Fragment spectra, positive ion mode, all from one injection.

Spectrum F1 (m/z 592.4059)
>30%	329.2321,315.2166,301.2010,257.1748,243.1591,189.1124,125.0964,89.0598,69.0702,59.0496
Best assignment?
By mass alone: 125.0964 C8H13O+, 89.0598 C4H9O2+, 69.0702 C5H9+, 59.0496 C3H7O+. Possible markers: 89.0598 (polyethylene glycol unit). Formula candidates: C30H58NO10+ 0.79. It comes off at 5.5 min.

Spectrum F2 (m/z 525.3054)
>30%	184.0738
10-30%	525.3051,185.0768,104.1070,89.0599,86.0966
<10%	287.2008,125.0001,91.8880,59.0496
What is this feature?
By mass alone: 104.1070 C5H14NO+, 89.0599 C4H9O2+, 86.0966 C5H12N+, 59.0496 C3H7O+. It comes off at 5.6 min.

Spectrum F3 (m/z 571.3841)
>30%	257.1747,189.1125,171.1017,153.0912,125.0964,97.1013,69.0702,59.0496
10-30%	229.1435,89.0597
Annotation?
Formula candidates: C31H55O9+ 0.83. The first would be C31H54O9 as [M+H]+. If C31H55O9+: fragments: 189.1125 C9H17O4+, 125.0964 C8H13O+, 69.0702 C5H9+. It comes off at 5.7 min.

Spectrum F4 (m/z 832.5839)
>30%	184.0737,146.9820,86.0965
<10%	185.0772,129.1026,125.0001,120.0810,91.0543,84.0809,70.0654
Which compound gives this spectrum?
Peaks explained: 146.9820 C2H5NaO4P+, 86.0965 C5H12N+, 84.0809 C5H10N+, 70.0654 C4H8N+. Tentative composition C46H84NNaO8P+. Likely class: Glycerophospholipids. It comes off at 5.7 min.

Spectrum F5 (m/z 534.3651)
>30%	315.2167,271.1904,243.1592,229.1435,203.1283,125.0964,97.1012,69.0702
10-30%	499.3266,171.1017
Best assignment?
Main product ions: 271.1904 C15H27O4+, 203.1283 C10H19O4+, 125.0964 C8H13O+. Likely formula C27H48O9 ([M+NH4]+, ion C27H52NO9+). It comes off at 5.7 min.

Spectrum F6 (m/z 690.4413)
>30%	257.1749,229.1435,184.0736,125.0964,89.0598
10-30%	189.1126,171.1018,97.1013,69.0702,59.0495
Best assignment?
By mass alone: 171.1018 C9H15O3+, 125.0964 C8H13O+, 97.1013 C7H13+, 89.0598 C4H9O2+, 59.0495 C3H7O+. Possible markers: 89.0598 (polyethylene glycol unit). Formula candidates: C35H64NO12+ 0.41. It comes off at 5.8 min.

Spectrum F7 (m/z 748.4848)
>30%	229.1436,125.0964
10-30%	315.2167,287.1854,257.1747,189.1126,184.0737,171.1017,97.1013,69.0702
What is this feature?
Formula candidates: C38H70NO13+ 0.71. If C38H70NO13+: assigned ions: 229.1436 C12H21O4+, 125.0964 C8H13O+. It comes off at 6.0 min.

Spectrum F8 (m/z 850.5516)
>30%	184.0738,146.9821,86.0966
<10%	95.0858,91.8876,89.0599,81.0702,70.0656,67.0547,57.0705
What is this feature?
By mass alone: 95.0858 C7H11+, 89.0599 C4H9O2+, 86.0966 C5H12N+, 81.0702 C6H9+, 70.0656 C4H8N+. It comes off at 6.1 min.

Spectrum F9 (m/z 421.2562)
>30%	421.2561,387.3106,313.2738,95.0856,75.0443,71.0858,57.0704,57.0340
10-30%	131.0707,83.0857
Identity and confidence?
Likely formula C22H38O6 ([M+Na]+, ion C22H38NaO6+). This ion alone may not settle the call. It comes off at 6.2 min.

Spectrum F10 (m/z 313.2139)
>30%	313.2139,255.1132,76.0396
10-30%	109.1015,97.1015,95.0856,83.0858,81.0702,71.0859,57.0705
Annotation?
Composition C19H30NaO2+; not identified further. Likely class: Fatty Acyls. This ion alone may not settle the call. It comes off at 6.2 min.

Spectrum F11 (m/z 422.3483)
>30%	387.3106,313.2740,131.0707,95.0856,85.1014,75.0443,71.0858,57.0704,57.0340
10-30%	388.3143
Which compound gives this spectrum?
Mass differences fit H2O + NH3 to 387.3106. Main product ions: 387.3106 C22H43O5+, 313.2740 C19H37O3+, 75.0443 C3H7O2+. [M+NH4]+ of C22H44O6; a weak lead is [3-(2,3-dihydroxypropoxy)-2-hydroxypropyl] hexadecanoate, CCCCCCCCCCCCCCCC(=O)OCC(O)COCC(O)CO or something close to it. Likely class: Glycerolipids. It comes off at 6.2 min.
Chance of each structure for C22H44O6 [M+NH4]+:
[3-(2,3-dihydroxypropoxy)-2-hydroxypropyl] hexadecanoate, CCCCCCCCCCCCCCCC(=O)OCC(O)COCC(O)CO 0.42
CC(C)CCCCCCCCCCCCC(=O)OCC(O)COCC(O)CO 0.05
CCCCCCCCCCCCCCCC(=O)OC(CO)COCC(O)CO (in silico) 0.05
[2-(2,3-dihydroxypropoxy)-3-hydroxypropyl] hexadecanoate, CCCCCCCCCCCCCCCC(=O)OCC(CO)OCC(O)CO 0.04
none of these 0.44

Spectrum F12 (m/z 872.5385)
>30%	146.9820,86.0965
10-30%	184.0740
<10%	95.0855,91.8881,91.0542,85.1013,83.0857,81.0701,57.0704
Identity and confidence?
By mass alone: 95.0855 C7H11+, 86.0965 C5H12N+, 85.1013 C6H13+, 81.0701 C6H9+, 57.0704 C4H9+. It comes off at 6.2 min.

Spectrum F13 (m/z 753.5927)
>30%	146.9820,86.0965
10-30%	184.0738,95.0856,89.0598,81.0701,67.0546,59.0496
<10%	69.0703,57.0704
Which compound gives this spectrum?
By mass alone: 95.0856 C7H11+, 89.0598 C4H9O2+, 86.0965 C5H12N+, 67.0546 C5H7+, 59.0496 C3H7O+. Possible markers: 89.0598 (polyethylene glycol unit). It comes off at 6.4 min.

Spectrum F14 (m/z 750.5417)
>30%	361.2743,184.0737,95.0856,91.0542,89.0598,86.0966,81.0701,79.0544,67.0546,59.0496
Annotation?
Tentative composition C43H77NO7P+. This scan alone may not settle the call. It comes off at 6.5 min.

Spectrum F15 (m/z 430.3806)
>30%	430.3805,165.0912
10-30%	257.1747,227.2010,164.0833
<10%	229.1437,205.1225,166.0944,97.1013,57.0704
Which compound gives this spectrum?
By mass alone: 165.0912 C10H13O2+, 97.1013 C7H13+, 57.0704 C4H9+. It comes off at 6.5 min.

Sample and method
Species: Homo sapiens
MS platform: Q Exactive
Study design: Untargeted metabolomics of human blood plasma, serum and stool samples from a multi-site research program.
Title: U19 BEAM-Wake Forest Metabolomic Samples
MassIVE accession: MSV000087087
